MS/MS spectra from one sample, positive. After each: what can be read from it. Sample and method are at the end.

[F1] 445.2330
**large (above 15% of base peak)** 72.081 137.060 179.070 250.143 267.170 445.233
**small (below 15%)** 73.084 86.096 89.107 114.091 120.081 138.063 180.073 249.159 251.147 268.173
Tentatively JBIR-94, COc1cc(CCC(=O)NCCCCNC(=O)CCc2ccc(O)c(OC)c2)ccc1O (C24H32N2O6, [M+H]+). Class: Phenols. Elutes at 2.8 min.
Structure candidates for C24H32N2O6 [M+H]+, most likely first: 70% JBIR-94, COc1cc(CCC(=O)NCCCCNC(=O)CCc2ccc(O)c(OC)c2)ccc1O; 30% something else
Fragment ions: 445.233 = C24H33N2O6+ (precursor); 267.170 = C14H23N2O3+; 250.143 = C14H20NO3+; 249.159 = C14H21N2O2+; 179.070 = C10H11O3+; 137.060 = C8H9O2+; 72.081 = C4H10N+

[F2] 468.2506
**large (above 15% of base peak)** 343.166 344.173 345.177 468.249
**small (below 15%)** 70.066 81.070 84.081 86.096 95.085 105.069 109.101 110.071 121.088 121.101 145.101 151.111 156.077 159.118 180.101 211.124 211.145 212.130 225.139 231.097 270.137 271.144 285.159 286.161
Small ions: 86.096 C5H12N+, 70.066 C4H8N+. No confident formula. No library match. Elutes at 3.0 min.

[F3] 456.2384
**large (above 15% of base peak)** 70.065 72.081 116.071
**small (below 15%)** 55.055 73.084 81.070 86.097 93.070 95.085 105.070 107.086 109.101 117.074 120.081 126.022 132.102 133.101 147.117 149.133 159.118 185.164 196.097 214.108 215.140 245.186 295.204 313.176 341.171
Small ions: 116.071 C5H10NO2+, 86.097 C5H12N+, 72.081 C4H10N+, 70.065 C4H8N+. No confident formula. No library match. Elutes at 3.0 min.

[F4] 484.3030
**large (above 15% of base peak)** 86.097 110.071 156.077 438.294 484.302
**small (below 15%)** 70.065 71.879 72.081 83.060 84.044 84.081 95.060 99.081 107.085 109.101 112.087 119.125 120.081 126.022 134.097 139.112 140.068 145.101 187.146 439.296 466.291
Ion C24H42N3O7+, likely [M+H]+ of C24H41N3O7; structure open. Class: Carboxylic acids and derivatives. Elutes at 2.9 min.
Fragment ions: 484.302 = C24H42N3O7+ (precursor); 466.291 = C24H40N3O6+ loss of H2O; 438.294 = C23H40N3O5+ loss of CH2O2; 156.077 = C6H10N3O2+; 134.097 = C9H12N+; 120.081 = C8H10N+; 112.087 = C5H10N3+; 110.071 = C5H8N3+; 107.085 = C8H11+; 86.097 = C5H12N+; 84.044 = C4H6NO+; 83.060 = C4H7N2+; 72.081 = C4H10N+; 70.065 = C4H8N+

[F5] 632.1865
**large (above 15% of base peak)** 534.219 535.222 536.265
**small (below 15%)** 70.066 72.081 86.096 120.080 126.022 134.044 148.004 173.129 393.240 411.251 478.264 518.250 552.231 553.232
Losses from the precursor: SO3 to 552.231. Small ions: 86.096 C5H12N+. No confident formula. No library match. Elutes at 3.0 min.

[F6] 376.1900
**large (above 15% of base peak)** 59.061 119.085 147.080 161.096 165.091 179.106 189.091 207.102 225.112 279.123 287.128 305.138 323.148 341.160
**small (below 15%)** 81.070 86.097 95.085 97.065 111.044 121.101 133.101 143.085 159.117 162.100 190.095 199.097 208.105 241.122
Small ions: 159.117 C12H15+, 143.085 C11H11+, 121.101 C9H13+, 119.085 C9H11+, 95.085 C7H11+, 86.097 C5H12N+, 81.070 C6H9+, 59.061 C2H7N2+. No confident formula. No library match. Elutes at 3.0 min.

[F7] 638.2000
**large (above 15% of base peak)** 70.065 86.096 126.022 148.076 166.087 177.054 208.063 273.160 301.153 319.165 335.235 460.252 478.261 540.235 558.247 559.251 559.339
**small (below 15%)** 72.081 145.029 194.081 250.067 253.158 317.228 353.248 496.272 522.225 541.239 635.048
Losses from the precursor: SO3 to 558.247. Small ions: 86.096 C5H12N+, 72.081 C4H10N+, 70.065 C4H8N+. No confident formula. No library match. Elutes at 3.0 min.

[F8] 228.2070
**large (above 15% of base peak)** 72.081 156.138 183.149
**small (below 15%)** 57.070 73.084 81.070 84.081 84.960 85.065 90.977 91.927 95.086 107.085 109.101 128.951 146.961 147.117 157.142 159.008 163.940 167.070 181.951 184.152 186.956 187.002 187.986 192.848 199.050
Best ion formula, uncertain: C12H26N3O+. Elutes at 2.9 min.
Fragment ions: 183.149 = C10H19N2O+ loss of C2H7N; 156.138 = C9H18NO+ loss of C3H8N2; 72.081 = C4H10N+

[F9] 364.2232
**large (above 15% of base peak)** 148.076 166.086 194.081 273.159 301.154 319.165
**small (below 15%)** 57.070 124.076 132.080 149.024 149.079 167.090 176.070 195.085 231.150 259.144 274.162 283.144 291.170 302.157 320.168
Losses from the precursor: C2H7N to 319.165, C3H9NO2 to 273.159. Ranked ion formulas (unconfirmed): C19H30N3O4+ (score 0.38, explains 85%). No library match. Elutes at 3.0 min.

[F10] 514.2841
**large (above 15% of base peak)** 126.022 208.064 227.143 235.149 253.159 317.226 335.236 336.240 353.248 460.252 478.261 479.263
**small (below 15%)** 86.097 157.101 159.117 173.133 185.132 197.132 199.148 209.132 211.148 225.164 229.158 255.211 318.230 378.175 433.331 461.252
Tentatively 7-oxo-taurodeoxycholate, CC(CCC(=O)NCCS(=O)(=O)O)C1CCC2C3C(=O)CC4CC(O)CCC4(C)C3CC(O)C12C (C26H43NO7S, [M+H]+). Elutes at 3.0 min.
Structure candidates for C26H43NO7S [M+H]+, most likely first: 54% 7-oxo-taurodeoxycholate, CC(CCC(=O)NCCS(=O)(=O)O)C1CCC2C3C(=O)CC4CC(O)CCC4(C)C3CC(O)C12C; 46% something else
Fragment ions: 478.261 = C26H40NO5S+ loss of 2 H2O; 460.252 = C26H38NO4S+ loss of 3 H2O; 353.248 = C24H33O2+; 335.236 = C24H31O+; 317.226 = C24H29+; 255.211 = C19H27+; 253.159 = C18H21O+; 235.149 = C18H19+; 229.158 = C16H21O+; 227.143 = C16H19O+; 225.164 = C17H21+; 211.148 = C16H19+; 209.132 = C16H17+; 208.064 = C7H14NO4S+; 199.148 = C15H19+; 197.132 = C15H17+; 185.132 = C14H17+; 173.133 = C13H17+; 159.117 = C12H15+; 157.101 = C12H13+; 126.022 = C2H8NO3S+; 86.097 = C5H12N+

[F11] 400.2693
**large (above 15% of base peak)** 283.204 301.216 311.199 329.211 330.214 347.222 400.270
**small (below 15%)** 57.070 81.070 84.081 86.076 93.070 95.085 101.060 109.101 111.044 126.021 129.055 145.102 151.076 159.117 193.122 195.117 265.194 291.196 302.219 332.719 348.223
Ion C21H38NO6+, likely [M+NH4]+ of C21H34O6; structure open. Class: Steroids and steroid derivatives. Elutes at 2.9 min.
Fragment ions: 400.270 = C21H38NO6+ (precursor); 347.222 = C21H31O4+ loss of 2 H2O + NH3; 329.211 = C21H29O3+ loss of H9NO3; 311.199 = C21H27O2+ loss of H11NO4; 301.216 = C20H29O2+ loss of CH9NO4; 291.196 = C18H27O3+; 283.204 = C20H27O+; 265.194 = C20H25+; 195.117 = C15H15+; 193.122 = C12H17O2+; 159.117 = C12H15+; 151.076 = C9H11O2+; 145.102 = C11H13+; 129.055 = C6H9O3+; 111.044 = C6H7O2+; 109.101 = C8H13+; 101.060 = C5H9O2+; 95.085 = C7H11+; 93.070 = C7H9+; 81.070 = C6H9+; 57.070 = C4H9+

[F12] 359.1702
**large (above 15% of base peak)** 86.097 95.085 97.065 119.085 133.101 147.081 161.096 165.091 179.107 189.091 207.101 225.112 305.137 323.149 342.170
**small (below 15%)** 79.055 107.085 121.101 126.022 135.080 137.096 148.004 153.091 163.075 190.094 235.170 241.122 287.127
Losses from the precursor: 2 H2O to 323.149, 3 H2O to 305.137, C6H12O6 to 179.107. Small ions: 133.101 C10H13+, 121.101 C9H13+, 119.085 C9H11+, 107.085 C8H11+, 95.085 C7H11+, 86.097 C5H12N+, 79.055 C6H7+. No confident formula. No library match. Elutes at 3.0 min.

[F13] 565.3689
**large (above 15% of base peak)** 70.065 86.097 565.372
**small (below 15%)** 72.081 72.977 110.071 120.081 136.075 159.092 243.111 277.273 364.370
Best ion formula, uncertain: C28H49N6O6+. Another ion of the same compound would help confirm this. Elutes at 2.9 min.
Fragment ions: 565.372 = C28H49N6O6+ (precursor); 364.370 = C23H46N3+; 159.092 = C10H11N2+; 136.075 = C8H10NO+; 120.081 = C8H10N+; 110.071 = C5H8N3+; 86.097 = C5H12N+; 72.081 = C4H10N+; 70.065 = C4H8N+

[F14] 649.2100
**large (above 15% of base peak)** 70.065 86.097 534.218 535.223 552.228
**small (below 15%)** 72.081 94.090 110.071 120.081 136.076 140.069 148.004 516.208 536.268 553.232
Small ions: 120.081 C8H10N+, 86.097 C5H12N+, 72.081 C4H10N+, 70.065 C4H8N+. No confident formula. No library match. Elutes at 2.9 min.

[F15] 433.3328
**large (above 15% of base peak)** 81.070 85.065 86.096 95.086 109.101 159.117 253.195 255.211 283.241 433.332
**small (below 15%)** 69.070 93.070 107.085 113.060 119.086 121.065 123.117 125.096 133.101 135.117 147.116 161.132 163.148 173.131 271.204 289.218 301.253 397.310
Losses from the precursor: 2 H2O to 397.310. Small ions: 163.148 C12H19+, 161.132 C12H17+, 159.117 C12H15+, 147.116 C11H15+, 135.117 C10H15+, 133.101 C10H13+, 123.117 C9H15+, 119.086 C9H11+, 109.101 C8H13+, 107.085 C8H11+, 95.086 C7H11+, 93.070 C7H9+, 86.096 C5H12N+, 81.070 C6H9+, 69.070 C5H9+. No confident formula. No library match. Elutes at 3.0 min.

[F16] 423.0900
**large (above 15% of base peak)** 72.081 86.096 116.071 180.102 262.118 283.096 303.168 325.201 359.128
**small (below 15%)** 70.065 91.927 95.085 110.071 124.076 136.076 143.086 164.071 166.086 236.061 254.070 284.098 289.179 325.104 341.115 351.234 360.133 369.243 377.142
Reads as metal adduct ion. Elutes at 2.8 min.

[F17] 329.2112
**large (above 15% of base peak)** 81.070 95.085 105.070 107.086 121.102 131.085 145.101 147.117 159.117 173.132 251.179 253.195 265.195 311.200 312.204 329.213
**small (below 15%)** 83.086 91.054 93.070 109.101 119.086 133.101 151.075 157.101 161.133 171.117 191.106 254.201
Losses from the precursor: H2O to 311.200, CH2O2 + H2O to 265.195. Small ions: 173.132 C13H17+, 171.117 C13H15+, 161.133 C12H17+, 159.117 C12H15+, 157.101 C12H13+, 147.117 C11H15+, 145.101 C11H13+, 133.101 C10H13+, 131.085 C10H11+, 121.102 C9H13+, 119.086 C9H11+, 109.101 C8H13+, 107.086 C8H11+, 105.070 C8H9+, 95.085 C7H11+, 93.070 C7H9+, 91.054 C7H7+, 83.086 C6H11+, 81.070 C6H9+. No confident formula. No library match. Elutes at 2.9 min.

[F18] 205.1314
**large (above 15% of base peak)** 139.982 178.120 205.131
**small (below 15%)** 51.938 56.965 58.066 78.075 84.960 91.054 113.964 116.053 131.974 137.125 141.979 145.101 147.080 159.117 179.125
Ion formula C10H18N2NaO+; adduct and structure open. A better scan would help confirm this. Elutes at 2.9 min.

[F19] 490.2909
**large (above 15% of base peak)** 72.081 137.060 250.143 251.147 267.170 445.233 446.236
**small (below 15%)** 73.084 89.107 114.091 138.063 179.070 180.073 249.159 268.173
Best ion formula, uncertain: C26H40N3O6+. Elutes at 2.9 min.
Fragment ions: 445.233 = C24H33N2O6+ loss of C2H7N; 267.170 = C14H23N2O3+; 250.143 = C14H20NO3+; 249.159 = C14H21N2O2+; 179.070 = C10H11O3+; 137.060 = C8H9O2+; 72.081 = C4H10N+

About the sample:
Source: Mus musculus
Instrument: Q Exactive
Preparation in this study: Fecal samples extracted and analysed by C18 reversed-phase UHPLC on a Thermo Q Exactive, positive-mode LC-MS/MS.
Sample metadata: strain: C57BL/6N; latitude and longitude as deposited: 42.06 N, 87.67 W; material: feces; treatment: control (no sleep disruption); method: C18 RP UHPLC, Q Exactive, positive mode; medium: high-fat diet; time: before sleep disruption
Data set: ONR MouseStudy
Accession: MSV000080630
